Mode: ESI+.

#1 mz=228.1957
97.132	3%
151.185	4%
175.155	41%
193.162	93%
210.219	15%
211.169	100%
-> The ion is C13H26NO2+. This scan alone may not settle the call. Retention 623 s.

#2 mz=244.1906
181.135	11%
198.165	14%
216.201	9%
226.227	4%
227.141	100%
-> Best ion formula, uncertain: C13H26NO3+. Much of the strong signal is not assigned to this ion. Retention 627 s.

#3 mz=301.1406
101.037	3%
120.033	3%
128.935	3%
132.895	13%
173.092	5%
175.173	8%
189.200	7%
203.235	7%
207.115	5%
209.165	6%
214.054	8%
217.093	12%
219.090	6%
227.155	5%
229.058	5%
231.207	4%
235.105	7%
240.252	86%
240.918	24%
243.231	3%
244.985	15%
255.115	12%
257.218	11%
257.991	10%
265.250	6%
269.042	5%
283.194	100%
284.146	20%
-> The ion is C16H22NaO4+. This ion alone may not settle the call. Much of the strong signal is not assigned to this ion. Retention 634 s.

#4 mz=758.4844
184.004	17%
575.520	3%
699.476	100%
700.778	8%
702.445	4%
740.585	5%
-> Best ion formula, uncertain: C44H64N5O6+. This ion alone may not settle the call. Retention 643 s.

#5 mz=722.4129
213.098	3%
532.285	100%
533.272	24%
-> Best ion formula, uncertain: C42H57N3NaO6+. This scan alone may not settle the call. Retention 648 s.

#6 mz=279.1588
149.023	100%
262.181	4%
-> Tentatively Dibutyl phthalate, CCCCOC(=O)c1ccccc1C(=O)OCCCC or a related isomer (C16H22O4, [M+H]+). Likely class: Benzene and substituted derivatives. Retention 655 s.
Peaks:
  149.023 C8H5O3+
Ranked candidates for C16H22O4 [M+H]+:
  Dibutyl phthalate, CCCCOC(=O)c1ccccc1C(=O)OCCCC 0.52
  Diisobutyl phthalate, CC(C)COC(=O)c1ccccc1C(=O)OCC(C)C 0.07
  MEHP, CCCCC(CC)COC(=O)c1ccccc1C(=O)O 0.05
  not listed 0.36

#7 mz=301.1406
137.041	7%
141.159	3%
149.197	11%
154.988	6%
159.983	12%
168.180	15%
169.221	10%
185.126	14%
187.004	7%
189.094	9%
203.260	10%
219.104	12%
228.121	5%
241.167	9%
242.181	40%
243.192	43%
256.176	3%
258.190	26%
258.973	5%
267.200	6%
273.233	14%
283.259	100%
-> Best ion formula, uncertain: C16H22NaO4+. This scan alone may not settle the call. Much of the strong signal is not assigned to this ion. Retention 663 s.

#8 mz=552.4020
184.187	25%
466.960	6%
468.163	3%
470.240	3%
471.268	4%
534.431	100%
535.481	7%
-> Best ion formula, uncertain: C28H59NO7P+. This scan alone may not settle the call. Much of the strong signal is not assigned to this ion. Retention 681 s.

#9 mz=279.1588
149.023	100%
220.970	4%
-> Tentatively Dibutyl phthalate, CCCCOC(=O)c1ccccc1C(=O)OCCCC or a related isomer (C16H22O4, [M+H]+). Likely class: Benzene and substituted derivatives. Retention 688 s.
Peaks:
  149.023 C8H5O3+
Ranked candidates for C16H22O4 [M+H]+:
  Dibutyl phthalate, CCCCOC(=O)c1ccccc1C(=O)OCCCC 0.52
  Diisobutyl phthalate, CC(C)COC(=O)c1ccccc1C(=O)OCC(C)C 0.07
  MEHP, CCCCC(CC)COC(=O)c1ccccc1C(=O)O 0.05
  not listed 0.36

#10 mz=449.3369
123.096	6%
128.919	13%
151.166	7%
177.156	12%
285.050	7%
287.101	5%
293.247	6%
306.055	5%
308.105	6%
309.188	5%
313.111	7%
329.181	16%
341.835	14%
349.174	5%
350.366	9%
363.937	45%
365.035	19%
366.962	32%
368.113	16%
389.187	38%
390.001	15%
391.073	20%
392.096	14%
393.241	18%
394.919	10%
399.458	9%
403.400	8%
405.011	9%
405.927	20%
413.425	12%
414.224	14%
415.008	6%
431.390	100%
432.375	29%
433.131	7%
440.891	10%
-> Best ion formula, uncertain: C26H45N2O4+. This scan alone may not settle the call. Much of the strong signal is not assigned to this ion. Retention 689 s.

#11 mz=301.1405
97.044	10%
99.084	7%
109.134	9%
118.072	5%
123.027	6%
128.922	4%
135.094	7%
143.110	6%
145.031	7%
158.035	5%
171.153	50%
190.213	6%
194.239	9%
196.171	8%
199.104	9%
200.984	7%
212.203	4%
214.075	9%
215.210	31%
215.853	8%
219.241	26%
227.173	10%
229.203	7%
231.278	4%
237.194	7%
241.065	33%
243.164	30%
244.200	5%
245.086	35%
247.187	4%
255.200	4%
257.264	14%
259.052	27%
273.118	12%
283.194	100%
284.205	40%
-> Best ion formula, uncertain: C16H22NaO4+. This scan alone may not settle the call. Much of the strong signal is not assigned to this ion. Retention 691 s.

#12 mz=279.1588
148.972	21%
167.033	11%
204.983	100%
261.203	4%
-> The ion is C16H23O4+. This scan alone may not settle the call. Much of the strong signal is not assigned to this ion. Retention 709 s.

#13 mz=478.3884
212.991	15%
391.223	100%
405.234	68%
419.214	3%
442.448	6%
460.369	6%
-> Best ion formula, uncertain: C29H52NO4+. This scan alone may not settle the call. Much of the strong signal is not assigned to this ion. Retention 714 s.

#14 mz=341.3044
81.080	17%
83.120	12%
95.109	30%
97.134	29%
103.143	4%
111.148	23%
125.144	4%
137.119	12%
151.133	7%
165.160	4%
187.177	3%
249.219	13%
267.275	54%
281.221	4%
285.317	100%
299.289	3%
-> Best ion formula, uncertain: C21H41O3+. This scan alone may not settle the call. Much of the strong signal is not assigned to this ion. Retention 715 s.

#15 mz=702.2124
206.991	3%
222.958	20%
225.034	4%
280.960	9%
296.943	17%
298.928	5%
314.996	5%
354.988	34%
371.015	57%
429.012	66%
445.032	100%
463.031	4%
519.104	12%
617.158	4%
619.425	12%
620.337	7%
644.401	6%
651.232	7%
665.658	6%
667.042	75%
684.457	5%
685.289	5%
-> Reads as siloxane background ion. This scan alone may not settle the call. Retention 718 s.

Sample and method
Organism: Homo sapiens
Mass spectrometer: LTQ Velos ETD
Study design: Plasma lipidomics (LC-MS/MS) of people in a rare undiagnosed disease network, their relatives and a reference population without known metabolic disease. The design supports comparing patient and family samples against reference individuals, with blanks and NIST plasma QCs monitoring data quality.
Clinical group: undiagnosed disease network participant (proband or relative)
Material: blood plasma
Method: LC-MS/MS lipidomics positive mode
Data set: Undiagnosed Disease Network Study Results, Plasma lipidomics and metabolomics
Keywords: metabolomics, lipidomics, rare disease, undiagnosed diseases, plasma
